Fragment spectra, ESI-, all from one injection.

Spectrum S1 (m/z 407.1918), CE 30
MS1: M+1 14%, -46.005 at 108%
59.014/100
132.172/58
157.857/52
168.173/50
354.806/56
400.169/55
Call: Ion formula C18H31O10-; adduct and structure open. A better scan would help confirm this. Much of the strong signal is not assigned to this ion. Eluted at 123 s.

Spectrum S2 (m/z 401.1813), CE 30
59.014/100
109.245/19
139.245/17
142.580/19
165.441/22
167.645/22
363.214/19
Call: Ion formula C19H29O9-; adduct and structure open. A better scan would help confirm this. Much of the strong signal is not assigned to this ion. The spectrum may be mixed. Eluted at 123 s.

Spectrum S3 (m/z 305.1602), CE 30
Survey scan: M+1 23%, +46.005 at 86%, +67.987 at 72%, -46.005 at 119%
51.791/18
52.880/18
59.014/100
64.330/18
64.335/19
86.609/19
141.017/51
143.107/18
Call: Best ion formula, uncertain: C14H25O7-. Much of the strong signal is not assigned to this ion. Eluted at 123 s.

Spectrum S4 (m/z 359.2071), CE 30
59.014/100 C2H3O2-
82.584/14
99.045/15 C5H7O2-
129.822/16
145.791/18
203.488/16
Call: Ion formula C18H31O7-; adduct and structure open. (p = 0.94) The spectrum may be mixed. Eluted at 123 s.

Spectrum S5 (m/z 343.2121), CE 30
51.144/23
52.134/25
57.035/26 C3H5O-
59.014/100 C2H3O2-
87.009/32 C3H3O3-
107.293/29
146.464/30
Call: Ion formula C18H31O6-; adduct and structure open. (p = 0.99) The spectrum may be mixed. Eluted at 123 s.

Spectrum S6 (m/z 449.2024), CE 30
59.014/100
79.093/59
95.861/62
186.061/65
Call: Best ion formula, uncertain: C20H33O11-. Another ion of the same compound would help confirm this. Much of the strong signal is not assigned to this ion. The spectrum may be mixed. Eluted at 123 s.

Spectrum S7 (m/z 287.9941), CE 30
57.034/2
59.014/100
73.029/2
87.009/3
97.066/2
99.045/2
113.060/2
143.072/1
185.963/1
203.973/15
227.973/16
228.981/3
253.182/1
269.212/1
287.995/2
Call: Formula candidates: C10H8Cl2N3O3- (82% of fragment height); C8H8N3O5P2- (79% of fragment height). Losses from the precursor: C2H4O2 to 227.973. Eluted at 124 s.

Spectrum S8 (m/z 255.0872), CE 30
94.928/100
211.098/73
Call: Best ion formula, uncertain: C12H15O6-. A better scan would help confirm this. The spectrum may be mixed. Eluted at 124 s.

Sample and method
Source: Caenorhabditis elegans
Acquired on: Thermo Orbitrap ID-X Tribrid
Study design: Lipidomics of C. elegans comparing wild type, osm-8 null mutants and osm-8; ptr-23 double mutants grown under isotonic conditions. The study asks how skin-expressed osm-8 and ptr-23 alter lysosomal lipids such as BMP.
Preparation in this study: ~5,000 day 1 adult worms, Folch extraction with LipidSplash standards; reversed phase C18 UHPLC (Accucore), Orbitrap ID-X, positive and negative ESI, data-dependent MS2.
Material: whole worms (day 1 adults)
Genotype: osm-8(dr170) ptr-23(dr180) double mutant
Method: negative mode lipidomics, C18
Time: day 1 adult
Medium: NGM plates with OP50, 51 mM NaCl
Data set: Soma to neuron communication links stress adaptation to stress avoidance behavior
